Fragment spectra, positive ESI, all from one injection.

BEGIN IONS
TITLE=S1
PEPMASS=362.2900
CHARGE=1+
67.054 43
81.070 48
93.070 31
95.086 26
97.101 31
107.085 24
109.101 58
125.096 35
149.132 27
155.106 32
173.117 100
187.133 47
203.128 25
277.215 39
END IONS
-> Probably FA 19:1;O3, C19H36O5, as [M+NH4]+. tR 4.5 min.
Peaks:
- m/z 67.054 C5H7+
- m/z 81.070 C6H9+
- m/z 93.070 C7H9+
- m/z 95.086 C7H11+
- m/z 97.101 C7H13+
- m/z 107.085 C8H11+
- m/z 109.101 C8H13+
- m/z 125.096 C8H13O+
- m/z 149.132 C11H17+
- m/z 155.106 C9H15O2+
- m/z 173.117 C9H17O3+
- m/z 187.133 C10H19O3+
- m/z 203.128 C10H19O4+
- m/z 277.215 C18H29O2+ (CH11NO3 lost)

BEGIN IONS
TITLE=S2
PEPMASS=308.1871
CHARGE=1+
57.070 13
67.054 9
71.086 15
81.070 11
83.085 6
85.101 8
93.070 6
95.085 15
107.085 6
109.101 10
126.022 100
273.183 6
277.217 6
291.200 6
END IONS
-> Likely formula C14H29NO4S ([M+H]+, ion C14H30NO4S+). Likely class: Fatty Acyls. tR 4.5 min.
Peaks:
- m/z 57.070 C4H9+
- m/z 67.054 C5H7+
- m/z 71.086 C5H11+
- m/z 81.070 C6H9+
- m/z 83.085 C6H11+
- m/z 85.101 C6H13+
- m/z 93.070 C7H9+
- m/z 95.085 C7H11+
- m/z 107.085 C8H11+
- m/z 109.101 C8H13+
- m/z 126.022 C2H8NO3S+
Possible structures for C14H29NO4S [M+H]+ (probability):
- Tau-C12:0, CCCCCCCCCCCC(=O)NCCS(=O)(=O)O (0.20)
- not listed (0.80)

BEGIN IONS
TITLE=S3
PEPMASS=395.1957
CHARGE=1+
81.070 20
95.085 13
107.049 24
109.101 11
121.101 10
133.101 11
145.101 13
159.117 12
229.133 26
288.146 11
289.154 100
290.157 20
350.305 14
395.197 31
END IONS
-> Likely formula C23H26N2O4 ([M+H]+, ion C23H27N2O4+). A better scan would help confirm this. tR 4.5 min.
Peaks:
- m/z 81.070 C6H9+
- m/z 95.085 C7H11+
- m/z 107.049 C7H7O+
- m/z 109.101 C8H13+
- m/z 121.101 C9H13+
- m/z 133.101 C10H13+
- m/z 145.101 C11H13+
- m/z 159.117 C12H15+
- m/z 229.133 C14H17N2O+
- m/z 289.154 C16H21N2O3+
- m/z 395.197 precursor

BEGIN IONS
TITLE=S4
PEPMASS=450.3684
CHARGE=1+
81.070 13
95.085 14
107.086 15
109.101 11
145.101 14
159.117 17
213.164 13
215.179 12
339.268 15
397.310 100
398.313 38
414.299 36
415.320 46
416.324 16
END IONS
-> Low-mass fragments fit 159.117 C12H15+, 145.101 C11H13+, 109.101 C8H13+, 107.086 C8H11+, 81.070 C6H9+. Formula candidates: C26H48N3O3+ 0.18. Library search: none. tR 4.5 min.

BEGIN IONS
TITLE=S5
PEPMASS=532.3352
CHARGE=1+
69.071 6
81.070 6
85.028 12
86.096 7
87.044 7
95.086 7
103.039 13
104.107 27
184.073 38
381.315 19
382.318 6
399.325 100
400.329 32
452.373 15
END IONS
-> Low-mass fragments fit 104.107 C5H14NO+, 103.039 C4H7O3+, 95.086 C7H11+, 87.044 C4H7O2+, 86.096 C5H12N+, 85.028 C4H5O2+, 81.070 C6H9+, 69.071 C5H9+. Often a marker: 104.107 (choline); isomers are possible. Formula: undetermined. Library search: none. tR 4.5 min.

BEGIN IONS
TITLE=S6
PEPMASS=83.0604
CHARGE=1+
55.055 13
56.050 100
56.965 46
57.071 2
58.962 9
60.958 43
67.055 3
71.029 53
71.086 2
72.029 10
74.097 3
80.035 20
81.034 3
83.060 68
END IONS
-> Ion formula C4H7N2+; adduct and structure open. A better scan would help confirm this. tR 4.6 min.

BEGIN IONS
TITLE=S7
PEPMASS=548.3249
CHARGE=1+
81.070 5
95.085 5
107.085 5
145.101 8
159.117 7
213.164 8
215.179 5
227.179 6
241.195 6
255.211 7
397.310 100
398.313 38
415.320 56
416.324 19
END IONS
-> Likely formula C27H46O8S ([M+NH4]+, ion C27H50NO8S+). Likely class: Steroids and steroid derivatives. tR 4.6 min.
Peaks:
- m/z 81.070 C6H9+
- m/z 95.085 C7H11+
- m/z 107.085 C8H11+
- m/z 145.101 C11H13+
- m/z 159.117 C12H15+
- m/z 213.164 C16H21+
- m/z 215.179 C16H23+
- m/z 227.179 C17H23+
- m/z 241.195 C18H25+
- m/z 255.211 C19H27+
- m/z 397.310 C24H45O2S+
- m/z 415.320 C24H47O3S+
Possible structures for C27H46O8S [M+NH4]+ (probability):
- CC(CCCC(C)C1CCC2C3C(O)CC4CC(OS(=O)(=O)O)CCC4(C)C3CC(O)C12C)C(=O)O (in silico) (0.10)
- not listed (0.90)

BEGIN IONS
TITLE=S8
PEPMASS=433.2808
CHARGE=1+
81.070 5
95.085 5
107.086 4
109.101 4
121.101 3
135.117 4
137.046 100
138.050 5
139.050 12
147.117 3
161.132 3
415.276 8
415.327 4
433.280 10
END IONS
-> Ion formula probably C23H37N4O4+. tR 4.6 min.
Peaks:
- m/z 81.070 C6H9+
- m/z 95.085 C7H11+
- m/z 109.101 C8H13+
- m/z 137.046 C5H5N4O+
- m/z 433.280 precursor

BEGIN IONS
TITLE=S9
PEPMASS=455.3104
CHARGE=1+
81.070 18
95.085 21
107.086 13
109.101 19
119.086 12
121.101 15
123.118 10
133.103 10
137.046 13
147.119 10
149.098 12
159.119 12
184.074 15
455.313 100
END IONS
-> Low-mass fragments fit 123.118 C9H15+, 121.101 C9H13+, 119.086 C9H11+, 109.101 C8H13+, 107.086 C8H11+, 81.070 C6H9+. Formula: undetermined. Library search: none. tR 4.6 min.

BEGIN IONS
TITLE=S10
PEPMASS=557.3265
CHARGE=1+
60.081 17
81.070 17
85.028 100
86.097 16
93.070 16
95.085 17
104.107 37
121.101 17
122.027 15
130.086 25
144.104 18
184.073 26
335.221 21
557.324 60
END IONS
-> Ion formula probably C28H49N2O7S+. Another ion of the same compound would help confirm this. tR 4.6 min.
Peaks:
- m/z 60.081 C3H10N+
- m/z 81.070 C6H9+
- m/z 85.028 C4H5O2+
- m/z 86.097 C5H12N+
- m/z 93.070 C7H9+
- m/z 95.085 C7H11+
- m/z 104.107 C5H14NO+
- m/z 121.101 C9H13+
- m/z 122.027 C3H8NO2S+
- m/z 130.086 C6H12NO2+
- m/z 557.324 precursor

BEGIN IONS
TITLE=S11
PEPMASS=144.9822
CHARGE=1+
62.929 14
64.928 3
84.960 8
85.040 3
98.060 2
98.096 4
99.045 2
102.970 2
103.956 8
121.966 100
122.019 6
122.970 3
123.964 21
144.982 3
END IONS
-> Likely inorganic or metal-containing ion. tR 4.6 min.

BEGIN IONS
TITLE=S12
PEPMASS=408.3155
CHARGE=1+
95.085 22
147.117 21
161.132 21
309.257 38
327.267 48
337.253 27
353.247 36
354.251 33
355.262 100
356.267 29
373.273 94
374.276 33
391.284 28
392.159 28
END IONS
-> Tentatively 12-Ketolithocholic acid, CC(CCC(=O)O)C1CCC2C3CCC4CC(O)CCC4(C)C3CC(=O)C12C (C24H38O4, [M+NH4]+). Likely class: Steroids and steroid derivatives. tR 4.6 min.
Peaks:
- m/z 95.085 C7H11+
- m/z 147.117 C11H15+
- m/z 161.132 C12H17+
- m/z 309.257 C23H33+ (CH9NO4 lost)
- m/z 327.267 C23H35O+ (CH7NO3 lost)
- m/z 337.253 C24H33O+ (H9NO3 lost)
- m/z 355.262 C24H35O2+ (2 H2O + NH3 lost)
- m/z 373.273 C24H37O3+ (H2O + NH3 lost)
- m/z 391.284 C24H39O4+ (NH3 lost)
Possible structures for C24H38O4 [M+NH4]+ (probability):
- 12-Ketolithocholic acid, CC(CCC(=O)O)C1CCC2C3CCC4CC(O)CCC4(C)C3CC(=O)C12C (0.55)
- 7beta-Hydroxy-12-oxo-5beta-cholan-24-oic Acid, CC(CCC(=O)O)C1CCC2C3C(O)CC4CCCCC4(C)C3CC(=O)C12C (0.07)
- 3a,7k-chenodeoxy-cholic-acid, CC(CCC(=O)O)C1CCC2C3C(=O)CC4CC(O)CCC4(C)C3CCC12C (0.06)
- not listed (0.32)

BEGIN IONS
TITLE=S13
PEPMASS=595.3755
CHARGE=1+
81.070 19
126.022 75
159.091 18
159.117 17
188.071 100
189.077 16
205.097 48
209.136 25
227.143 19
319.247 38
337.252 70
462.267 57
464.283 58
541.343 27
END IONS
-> [M+H]+ of C35H50N2O6; a weak lead is Trp-CA, CC(CCC(=O)NC(Cc1c[nH]c2ccccc12)C(=O)O)C1CCC2C3C(O)CC4CC(O)CCC4(C)C3CC(O)C12C or something close to it. Likely class: Steroids and steroid derivatives. A better scan would help confirm this. tR 4.6 min.
Peaks:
- m/z 81.070 C6H9+
- m/z 159.091 C10H11N2+
- m/z 159.117 C12H15+
- m/z 188.071 C11H10NO2+
- m/z 189.077 C8H13O5+
- m/z 205.097 C11H13N2O2+
- m/z 227.143 C16H19O+
- m/z 319.247 C17H35O5+
- m/z 337.252 C24H33O+
- m/z 541.343 C35H45N2O3+ (3 H2O lost)
Possible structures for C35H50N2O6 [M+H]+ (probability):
- Trp-CA, CC(CCC(=O)NC(Cc1c[nH]c2ccccc12)C(=O)O)C1CCC2C3C(O)CC4CC(O)CCC4(C)C3CC(O)C12C (0.17)
- not listed (0.83)

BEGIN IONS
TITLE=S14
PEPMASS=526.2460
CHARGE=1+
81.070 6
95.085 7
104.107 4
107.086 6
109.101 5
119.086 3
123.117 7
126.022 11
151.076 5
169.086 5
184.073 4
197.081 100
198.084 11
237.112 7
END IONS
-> Low-mass fragments fit 123.117 C9H15+, 107.086 C8H11+, 95.085 C7H11+, 81.070 C6H9+. Formula: undetermined. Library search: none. tR 4.7 min.

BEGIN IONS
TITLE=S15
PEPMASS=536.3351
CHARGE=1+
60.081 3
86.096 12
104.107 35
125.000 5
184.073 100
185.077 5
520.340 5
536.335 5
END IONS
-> Tentatively the lipid LPC 18:2;O (C26H50NO8P, [M+H]+). tR 4.7 min.
Peaks:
- m/z 86.096 C5H12N+
- m/z 104.107 C5H14NO+
- m/z 125.000 C2H6O4P+
- m/z 184.073 C5H15NO4P+
- m/z 536.335 precursor

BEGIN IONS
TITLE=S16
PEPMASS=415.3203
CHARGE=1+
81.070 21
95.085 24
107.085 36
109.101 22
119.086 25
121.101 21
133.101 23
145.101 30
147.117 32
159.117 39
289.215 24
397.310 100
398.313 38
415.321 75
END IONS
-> [M+H-2H2O]+ of C27H46O5; probably trihydroxycholestanoic acid, CC(CCCC(C)C1CCC2C3C(O)CC4CC(O)CCC4(C)C3CC(O)C12C)C(=O)O or a near isomer. Likely class: Steroids and steroid derivatives. tR 4.7 min.
Peaks:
- m/z 81.070 C6H9+
- m/z 95.085 C7H11+
- m/z 107.085 C8H11+
- m/z 109.101 C8H13+
- m/z 119.086 C9H11+
- m/z 121.101 C9H13+
- m/z 133.101 C10H13+
- m/z 145.101 C11H13+
- m/z 147.117 C11H15+
- m/z 159.117 C12H15+
- m/z 289.215 C19H29O2+
- m/z 397.310 C27H41O2+ (H2O lost)
- m/z 415.321 precursor
Possible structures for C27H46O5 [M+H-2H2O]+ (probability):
- trihydroxycholestanoic acid, CC(CCCC(C)C1CCC2C3C(O)CC4CC(O)CCC4(C)C3CC(O)C12C)C(=O)O (0.10)
- CC(CCCC(C)C1CC(O)C2C3C(O)CC4CC(O)CCC4(C)C3CCC12C)C(=O)O (0.06)
- CCC1C(O)C2C(CC(O)C3(C)C(C(C)CC(C)C(=O)O)CCC23)C2(C)CCC(O)CC12 (0.04)
- not listed (0.80)

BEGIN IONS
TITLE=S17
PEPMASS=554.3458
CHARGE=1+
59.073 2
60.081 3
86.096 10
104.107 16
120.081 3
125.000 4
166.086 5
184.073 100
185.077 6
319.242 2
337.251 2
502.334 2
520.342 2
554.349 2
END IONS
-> Tentatively the lipid PC 18:0;O (C26H52NO9P, [M+H]+). tR 4.7 min.
Peaks:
- m/z 86.096 C5H12N+
- m/z 104.107 C5H14NO+
- m/z 166.086 C9H12NO2+
- m/z 184.073 C5H15NO4P+
- m/z 554.349 precursor

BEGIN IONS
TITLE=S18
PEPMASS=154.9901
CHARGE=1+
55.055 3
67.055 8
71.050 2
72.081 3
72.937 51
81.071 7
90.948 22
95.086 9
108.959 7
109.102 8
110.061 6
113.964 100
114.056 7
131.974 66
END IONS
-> Likely inorganic or metal-containing ion. tR 4.7 min.

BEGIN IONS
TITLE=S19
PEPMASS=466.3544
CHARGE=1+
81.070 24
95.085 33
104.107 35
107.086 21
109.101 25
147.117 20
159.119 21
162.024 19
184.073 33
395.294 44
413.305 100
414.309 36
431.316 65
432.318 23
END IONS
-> Precursor loses H2O + NH3 to 431.316. Low-mass fragments fit 147.117 C11H15+, 109.101 C8H13+, 107.086 C8H11+, 104.107 C5H14NO+, 95.085 C7H11+, 81.070 C6H9+. Often a marker: 104.107 (choline); isomers are possible. Formula: undetermined. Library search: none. tR 4.7 min.

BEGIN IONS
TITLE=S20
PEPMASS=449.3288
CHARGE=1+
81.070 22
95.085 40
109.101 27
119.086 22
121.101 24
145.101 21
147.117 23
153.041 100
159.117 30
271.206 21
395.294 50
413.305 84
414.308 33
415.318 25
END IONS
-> Ion formula C27H45O5+; adduct and structure open. Likely class: Steroids and steroid derivatives. tR 4.7 min.
Peaks:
- m/z 81.070 C6H9+
- m/z 95.085 C7H11+
- m/z 109.101 C8H13+
- m/z 119.086 C9H11+
- m/z 121.101 C9H13+
- m/z 145.101 C11H13+
- m/z 147.117 C11H15+
- m/z 159.117 C12H15+
- m/z 271.206 C19H27O+
- m/z 395.294 C27H39O2+ (3 H2O lost)
- m/z 413.305 C27H41O3+ (2 H2O lost)

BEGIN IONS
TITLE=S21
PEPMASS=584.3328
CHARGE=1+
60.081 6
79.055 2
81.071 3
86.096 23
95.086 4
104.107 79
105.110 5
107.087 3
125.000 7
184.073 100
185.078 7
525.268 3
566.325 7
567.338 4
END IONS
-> Tentatively the lipid LPC 22:6;O (C30H50NO8P, [M+H]+). tR 4.7 min.
Peaks:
- m/z 60.081 C3H10N+
- m/z 86.096 C5H12N+
- m/z 104.107 C5H14NO+
- m/z 125.000 C2H6O4P+
- m/z 184.073 C5H15NO4P+
- m/z 566.325 C30H49NO7P+ (H2O lost)

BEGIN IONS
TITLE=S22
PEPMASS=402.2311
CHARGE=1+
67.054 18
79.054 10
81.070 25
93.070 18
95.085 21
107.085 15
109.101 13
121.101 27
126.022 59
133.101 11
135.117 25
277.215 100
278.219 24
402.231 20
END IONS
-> Tentatively the lipid FA 18:3;O amide of taurine (C20H35NO5S, [M+H]+). tR 4.7 min.
Peaks:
- m/z 67.054 C5H7+
- m/z 79.054 C6H7+
- m/z 81.070 C6H9+
- m/z 93.070 C7H9+
- m/z 95.085 C7H11+
- m/z 107.085 C8H11+
- m/z 109.101 C8H13+
- m/z 121.101 C9H13+
- m/z 126.022 C2H8NO3S+
- m/z 133.101 C10H13+
- m/z 135.117 C10H15+
- m/z 277.215 C18H29O2+
- m/z 402.231 precursor

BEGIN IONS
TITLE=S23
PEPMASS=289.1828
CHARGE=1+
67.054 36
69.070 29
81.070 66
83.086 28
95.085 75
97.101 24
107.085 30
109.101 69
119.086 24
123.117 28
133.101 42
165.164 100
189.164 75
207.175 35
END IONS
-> Formula candidates: C15H29O3S+ 0.51. Assuming C15H29O3S+: main product ions: 207.175 C14H23O+, 189.164 C14H21+, 165.164 C12H21+, 133.101 C10H13+, 123.117 C9H15+, 119.086 C9H11+, 109.101 C8H13+, 107.085 C8H11+, 97.101 C7H13+, 95.085 C7H11+, 83.086 C6H11+, 81.070 C6H9+, 69.070 C5H9+, 67.054 C5H7+. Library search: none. tR 4.8 min.

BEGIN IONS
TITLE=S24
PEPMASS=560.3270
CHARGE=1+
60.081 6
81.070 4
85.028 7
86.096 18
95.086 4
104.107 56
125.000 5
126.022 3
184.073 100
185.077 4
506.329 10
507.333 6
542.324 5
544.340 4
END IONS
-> Ion formula probably C26H52NNaO8P+. Another ion of the same compound would help confirm this. tR 4.8 min.
Peaks:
- m/z 60.081 C3H10N+
- m/z 85.028 C4H5O2+
- m/z 86.096 C5H12N+
- m/z 95.086 C7H11+
- m/z 104.107 C5H14NO+
- m/z 542.324 C26H50NNaO7P+ (H2O lost)

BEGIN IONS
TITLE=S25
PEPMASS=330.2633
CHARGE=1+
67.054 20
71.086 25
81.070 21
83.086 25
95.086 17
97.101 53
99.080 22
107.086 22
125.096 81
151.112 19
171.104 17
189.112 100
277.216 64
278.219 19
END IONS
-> Likely formula C18H32O4 ([M+NH4]+, ion C18H36NO4+). A better scan would help confirm this. tR 4.8 min.
Peaks:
- m/z 67.054 C5H7+
- m/z 71.086 C5H11+
- m/z 81.070 C6H9+
- m/z 83.086 C6H11+
- m/z 95.086 C7H11+
- m/z 97.101 C7H13+
- m/z 99.080 C6H11O+
- m/z 107.086 C8H11+
- m/z 125.096 C8H13O+
- m/z 151.112 C10H15O+
- m/z 189.112 C9H17O4+
- m/z 277.216 C18H29O2+ (2 H2O + NH3 lost)

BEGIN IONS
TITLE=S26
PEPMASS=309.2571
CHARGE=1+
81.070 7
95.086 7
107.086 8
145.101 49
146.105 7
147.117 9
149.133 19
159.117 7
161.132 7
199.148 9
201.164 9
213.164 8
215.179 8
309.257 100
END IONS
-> Ion formula probably C23H33+. tR 4.8 min.
Peaks:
- m/z 81.070 C6H9+
- m/z 95.086 C7H11+
- m/z 107.086 C8H11+
- m/z 145.101 C11H13+
- m/z 147.117 C11H15+
- m/z 149.133 C11H17+
- m/z 159.117 C12H15+
- m/z 161.132 C12H17+
- m/z 199.148 C15H19+
- m/z 201.164 C15H21+
- m/z 213.164 C16H21+ (C7H12 lost)
- m/z 215.179 C16H23+ (C7H10 lost)
- m/z 309.257 precursor

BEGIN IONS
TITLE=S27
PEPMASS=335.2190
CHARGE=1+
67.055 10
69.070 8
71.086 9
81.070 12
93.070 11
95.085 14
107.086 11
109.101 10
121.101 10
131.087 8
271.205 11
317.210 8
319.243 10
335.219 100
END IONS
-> Likely formula C20H30O4 ([M+H]+, ion C20H31O4+). tR 4.8 min.
Peaks:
- m/z 67.055 C5H7+
- m/z 69.070 C5H9+
- m/z 71.086 C5H11+
- m/z 81.070 C6H9+
- m/z 93.070 C7H9+
- m/z 95.085 C7H11+
- m/z 107.086 C8H11+
- m/z 109.101 C8H13+
- m/z 121.101 C9H13+
- m/z 271.205 C19H27O+ (CH2O2 + H2O lost)
- m/z 317.210 C20H29O3+ (H2O lost)
- m/z 335.219 precursor

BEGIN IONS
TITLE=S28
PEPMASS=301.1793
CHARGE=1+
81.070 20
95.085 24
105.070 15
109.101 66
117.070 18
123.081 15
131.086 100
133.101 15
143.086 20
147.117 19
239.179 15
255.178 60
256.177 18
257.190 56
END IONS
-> Precursor loses CO2 to 257.190. Low-mass fragments fit 147.117 C11H15+, 143.086 C11H11+, 133.101 C10H13+, 131.086 C10H11+, 117.070 C9H9+, 109.101 C8H13+, 105.070 C8H9+, 95.085 C7H11+, 81.070 C6H9+. Formula: undetermined. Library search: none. tR 4.8 min.

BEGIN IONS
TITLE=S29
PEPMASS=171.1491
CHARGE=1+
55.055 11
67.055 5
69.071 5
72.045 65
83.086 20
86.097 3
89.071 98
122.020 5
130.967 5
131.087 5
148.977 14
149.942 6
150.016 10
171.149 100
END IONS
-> Tentatively 3-Cyclohexyl-1,1-dimethylurea, CN(C)C(=O)NC1CCCCC1 (C9H18N2O, [M+H]+). tR 4.9 min.
Peaks:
- m/z 55.055 C4H7+
- m/z 67.055 C5H7+
- m/z 69.071 C5H9+
- m/z 72.045 C3H6NO+ (C6H13N lost)
- m/z 83.086 C6H11+ (C3H8N2O lost)
- m/z 89.071 C3H9N2O+ (C6H10 lost)
- m/z 171.149 precursor
Possible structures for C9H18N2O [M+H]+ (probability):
- 3-Cyclohexyl-1,1-dimethylurea, CN(C)C(=O)NC1CCCCC1 (0.61)
- not listed (0.39)

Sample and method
Source: Mus musculus
Instrument: Q-Exactive
Preparation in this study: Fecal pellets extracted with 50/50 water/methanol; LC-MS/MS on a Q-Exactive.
Sample: time: collection 12; genotype: LDLR knockout; cage: 2; setting: In chamber; medium: high-fat diet; latitude and longitude as deposited: 32.84 N, 117.26 W; dose: 8 weeks; treatment: intermittent hypoxia (IHH); extract: 50/50 water/methanol; material: feces
Data set: Mouse Fecal Metabolites
